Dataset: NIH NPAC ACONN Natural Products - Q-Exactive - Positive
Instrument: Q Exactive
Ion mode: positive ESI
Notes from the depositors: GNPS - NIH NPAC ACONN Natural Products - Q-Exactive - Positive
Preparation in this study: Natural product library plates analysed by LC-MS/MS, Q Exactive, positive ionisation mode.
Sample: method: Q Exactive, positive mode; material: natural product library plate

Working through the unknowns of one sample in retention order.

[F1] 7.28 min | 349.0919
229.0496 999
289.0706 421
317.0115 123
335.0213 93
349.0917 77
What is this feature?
C17H17O8+; most likely C17H16O8 as [M+H]+. No structure assigned.
Annotated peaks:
- m/z 229.0496 C13H9O4+
- m/z 289.0706 C15H13O6+
- m/z 349.0917 C17H17O8+ precursor

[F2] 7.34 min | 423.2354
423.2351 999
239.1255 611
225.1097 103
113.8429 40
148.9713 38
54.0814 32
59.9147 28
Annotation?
Likely Bonactin, CCC(O)CC1CCC(C(C)C(=O)OC(C)CC2CCC(C(C)C(=O)O)O2)O1 or a close isomer (C21H36O7, [M+Na]+). Class: Carboxylic acids and derivatives.
Candidates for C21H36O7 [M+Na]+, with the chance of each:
- Bonactin, CCC(O)CC1CCC(C(C)C(=O)OC(C)CC2CCC(C(C)C(=O)O)O2)O1 0.50
- homononactyl nonactate, CCC(CC1CCC(C(C)C(=O)O)O1)OC(=O)C(C)C1CCC(CC(C)O)O1 0.11
- COC(=O)C(C)C1CCC(CC(C)OC(=O)C(C)C2CCC(CC(C)O)O2)O1 (in silico) 0.05
- something else 0.34
Annotated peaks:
- m/z 148.9713 C3HO7+
- m/z 225.1097 C10H18NaO4+
- m/z 239.1255 C11H20NaO4+
- m/z 423.2351 C21H36NaO7+ precursor

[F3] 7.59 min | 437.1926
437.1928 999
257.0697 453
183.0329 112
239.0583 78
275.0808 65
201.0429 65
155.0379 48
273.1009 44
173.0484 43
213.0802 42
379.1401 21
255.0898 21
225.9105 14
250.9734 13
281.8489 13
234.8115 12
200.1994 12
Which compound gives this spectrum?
Tentative composition C21H34KO7+. Another ion of the same compound would help confirm this.

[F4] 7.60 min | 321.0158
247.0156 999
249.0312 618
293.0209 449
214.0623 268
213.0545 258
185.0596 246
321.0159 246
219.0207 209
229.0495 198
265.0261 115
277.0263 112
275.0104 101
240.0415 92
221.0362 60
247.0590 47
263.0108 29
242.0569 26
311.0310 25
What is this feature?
C15H10ClO6+; most likely C15H9ClO6 as [M+H]+. No structure assigned.
Annotated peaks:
- m/z 185.0596 C12H9O2+
- m/z 213.0545 C13H9O3+
- m/z 214.0623 C13H10O3+•
- m/z 219.0207 C12H8ClO2+
- m/z 221.0362 C12H10ClO2+
- m/z 229.0495 C13H9O4+
- m/z 247.0156 C13H8ClO3+
- m/z 249.0312 C13H10ClO3+
- m/z 265.0261 C13H10ClO4+
- m/z 275.0104 C14H8ClO4+
- m/z 277.0263 C14H10ClO4+
- m/z 293.0209 C14H10ClO5+
- m/z 321.0159 C15H10ClO6+ precursor

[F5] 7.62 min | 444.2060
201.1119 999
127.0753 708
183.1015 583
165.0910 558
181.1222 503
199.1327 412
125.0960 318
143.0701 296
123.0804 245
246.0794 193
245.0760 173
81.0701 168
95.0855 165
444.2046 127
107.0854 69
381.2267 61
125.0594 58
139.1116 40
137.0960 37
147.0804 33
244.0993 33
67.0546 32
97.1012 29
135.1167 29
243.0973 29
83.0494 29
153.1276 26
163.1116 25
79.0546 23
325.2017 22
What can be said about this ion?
Ranked ion formulas (unconfirmed): C21H34NO7S+, score 0.52. Assuming C21H34NO7S+: main product ions: 381.2267 C21H33O6+, 246.0794 C10H16NO4S+, 201.1119 C10H17O4+, 199.1327 C11H19O3+, 183.1015 C10H15O3+, 181.1222 C11H17O2+, 165.0910 C10H13O2+, 143.0701 C7H11O3+, 127.0753 C7H11O2+, 125.0960 C8H13O+, 125.0594 C7H9O2+, 123.0804 C8H11O+, 107.0854 C8H11+, 95.0855 C7H11+, 81.0701 C6H9+.

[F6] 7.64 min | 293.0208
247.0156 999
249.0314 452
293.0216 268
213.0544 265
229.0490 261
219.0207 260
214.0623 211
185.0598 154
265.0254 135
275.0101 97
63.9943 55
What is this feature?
Neutral losses: CO to 265.0254, CO2 to 249.0314, CH2O2 to 247.0156, C2H2O3 to 219.0207. Ranked ion formulas (unconfirmed): C13H10O6P+, score 0.63; C14H10ClO5+, score 0.36. Top candidate: [M+H]+ of C13H9O6P. Assuming C13H10O6P+: fragment formulas: 275.0101 C13H8O5P+, 265.0254 C12H10O5P+, 249.0314 C12H10O4P+, 247.0156 C12H8O4P+, 219.0207 C11H8O3P+, 213.0544 C13H9O3+, 185.0598 C12H9O2+.

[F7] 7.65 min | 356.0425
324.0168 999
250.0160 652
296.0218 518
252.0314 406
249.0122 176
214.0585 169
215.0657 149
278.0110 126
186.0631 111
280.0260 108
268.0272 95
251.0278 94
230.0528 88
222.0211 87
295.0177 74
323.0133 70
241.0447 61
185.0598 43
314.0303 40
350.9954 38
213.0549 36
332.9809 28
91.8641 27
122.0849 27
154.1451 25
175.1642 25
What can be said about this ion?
Neutral losses: CH4O to 324.0168, C2H4O2 to 296.0218.

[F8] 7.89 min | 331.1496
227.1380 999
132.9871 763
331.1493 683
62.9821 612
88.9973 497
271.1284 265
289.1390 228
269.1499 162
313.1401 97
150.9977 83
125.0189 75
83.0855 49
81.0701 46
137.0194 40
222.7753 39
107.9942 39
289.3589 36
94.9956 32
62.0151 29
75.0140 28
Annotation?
Neutral losses: C2H2O to 289.1390, C2H4O2 to 271.1284.

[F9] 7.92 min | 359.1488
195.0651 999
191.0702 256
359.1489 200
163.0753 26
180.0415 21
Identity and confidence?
Likely COc1cc(OC)c(C(=O)C=Cc2ccc(OC)c(OC)c2)c(OC)c1 or a close isomer (C20H22O6, [M+H]+). Class: Linear 1,3-diarylpropanoids.
Candidates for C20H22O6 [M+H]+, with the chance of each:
- COc1cc(OC)c(C(=O)C=Cc2ccc(OC)c(OC)c2)c(OC)c1 0.07
- COc1cc(C=CC(=O)c2c(OC)cc(OC)cc2OC)cc(OC)c1 0.05
- something else 0.88
Annotated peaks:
- m/z 191.0702 C11H11O3+
- m/z 195.0651 C10H11O4+
- m/z 359.1489 C20H23O6+ precursor

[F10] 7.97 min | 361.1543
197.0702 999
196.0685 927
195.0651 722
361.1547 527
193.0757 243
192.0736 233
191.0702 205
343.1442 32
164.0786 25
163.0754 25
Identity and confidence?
Tentative composition C20H23O6+. The selected precursor is its M+2 isotope peak.

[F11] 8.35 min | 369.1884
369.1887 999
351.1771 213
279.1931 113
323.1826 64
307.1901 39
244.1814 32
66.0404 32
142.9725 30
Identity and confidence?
Tentative composition C17H30NaO7+.
Annotated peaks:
- m/z 279.1931 C15H28NaO3+
- m/z 323.1826 C16H28NaO5+
- m/z 351.1771 C17H28NaO6+
- m/z 369.1887 C17H30NaO7+ precursor

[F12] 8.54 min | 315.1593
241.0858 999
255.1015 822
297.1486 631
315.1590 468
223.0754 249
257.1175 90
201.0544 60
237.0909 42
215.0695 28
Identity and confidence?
Likely C=CC(C)(C)c1cc2cc3c(cc2oc1=O)OC(C(C)(C)O)C3 or a close isomer (C19H22O4, [M+H]+). Class: Coumarins and derivatives.
Candidates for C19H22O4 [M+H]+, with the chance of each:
- C=CC(C)(C)c1cc2cc3c(cc2oc1=O)OC(C(C)(C)O)C3 0.27
- C=CC(C)(C)c1cc2ccc3c(c2oc1=O)CC(C(C)(C)O)O3 0.05
- something else 0.68
Annotated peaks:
- m/z 201.0544 C12H9O3+
- m/z 237.0909 C16H13O2+
- m/z 241.0858 C15H13O3+
- m/z 255.1015 C16H15O3+
- m/z 257.1175 C16H17O3+
- m/z 297.1486 C19H21O3+
- m/z 315.1590 C19H23O4+ precursor

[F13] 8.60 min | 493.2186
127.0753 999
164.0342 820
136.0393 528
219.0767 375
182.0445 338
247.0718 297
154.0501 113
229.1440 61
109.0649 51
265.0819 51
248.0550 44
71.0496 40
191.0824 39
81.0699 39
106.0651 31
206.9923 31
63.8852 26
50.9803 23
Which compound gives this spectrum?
C24H33N2O9+; most likely C24H32N2O9 as [M+H]+. No structure assigned. Class: Benzene and substituted derivatives.
Candidates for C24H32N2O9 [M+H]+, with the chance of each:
- CC=C(NC(=O)c1cccc(NC=O)c1O)C(=O)OC(C)C(OC(=O)C(C)CC)C(CC)C(=O)O 0.21
- Antimycin A5b, CCC1C(=O)OC(C)C(NC(=O)c2cccc(NC=O)c2O)C(=O)OC(C)C1OC(=O)CC(C)C 0.04
- something else 0.75
Annotated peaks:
- m/z 109.0649 C7H9O+
- m/z 127.0753 C7H11O2+
- m/z 136.0393 C7H6NO2+
- m/z 154.0501 C7H8NO3+
- m/z 164.0342 C8H6NO3+
- m/z 182.0445 C8H8NO4+
- m/z 219.0767 C11H11N2O3+
- m/z 229.1440 C12H21O4+
- m/z 247.0718 C12H11N2O4+
- m/z 248.0550 C12H10NO5+
- m/z 265.0819 C12H13N2O5+

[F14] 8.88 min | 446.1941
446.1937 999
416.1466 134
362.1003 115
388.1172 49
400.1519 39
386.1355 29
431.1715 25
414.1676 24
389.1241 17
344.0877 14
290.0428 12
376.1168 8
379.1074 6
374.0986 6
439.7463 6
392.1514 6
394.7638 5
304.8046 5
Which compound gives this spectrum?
Tentative composition C25H29NNaO5+.
Annotated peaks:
- m/z 290.0428 C15H9NNaO4+
- m/z 362.1003 C19H17NNaO5+
- m/z 376.1168 C20H19NNaO5+
- m/z 386.1355 C22H21NNaO4+
- m/z 389.1241 C21H20NNaO5+•
- m/z 400.1519 C23H23NNaO4+
- m/z 414.1676 C24H25NNaO4+
- m/z 416.1466 C23H23NNaO5+
- m/z 431.1715 C24H26NNaO5+•
- m/z 446.1937 C25H29NNaO5+ precursor

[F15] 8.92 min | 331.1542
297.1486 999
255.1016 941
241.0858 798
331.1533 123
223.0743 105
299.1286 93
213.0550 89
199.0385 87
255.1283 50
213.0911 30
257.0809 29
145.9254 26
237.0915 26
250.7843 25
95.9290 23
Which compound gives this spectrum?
The ion is C19H23O5+. Class: Coumarins and derivatives.
Annotated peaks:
- m/z 199.0385 C12H7O3+
- m/z 213.0550 C13H9O3+
- m/z 241.0858 C15H13O3+
- m/z 255.1016 C16H15O3+
- m/z 299.1286 C18H19O4+
- m/z 331.1533 C19H23O5+ precursor

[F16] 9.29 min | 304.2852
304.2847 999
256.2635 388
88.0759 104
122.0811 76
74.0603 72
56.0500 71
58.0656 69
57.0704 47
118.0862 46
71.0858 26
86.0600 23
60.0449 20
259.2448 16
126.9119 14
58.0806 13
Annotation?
Tentatively N,N-bis(2-hydroxyethyl)tridecan-1-amine oxide, CCCCCCCCCCCCC[N+]([O-])(CCO)CCO or a related isomer (C17H37NO3, [M+H]+). Class: Organonitrogen compounds.
Candidates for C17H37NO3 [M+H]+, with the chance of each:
- N,N-bis(2-hydroxyethyl)tridecan-1-amine oxide, CCCCCCCCCCCCC[N+]([O-])(CCO)CCO 0.56
- something else 0.44
Annotated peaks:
- m/z 56.0500 C3H6N+
- m/z 57.0704 C4H9+
- m/z 58.0656 C3H8N+
- m/z 60.0449 C2H6NO+
- m/z 71.0858 C5H11+
- m/z 74.0603 C3H8NO+
- m/z 86.0600 C4H8NO+
- m/z 88.0759 C4H10NO+
- m/z 118.0862 C5H12NO2+
- m/z 122.0811 C4H12NO3+
- m/z 256.2635 C16H34NO+
- m/z 304.2847 C17H38NO3+ precursor
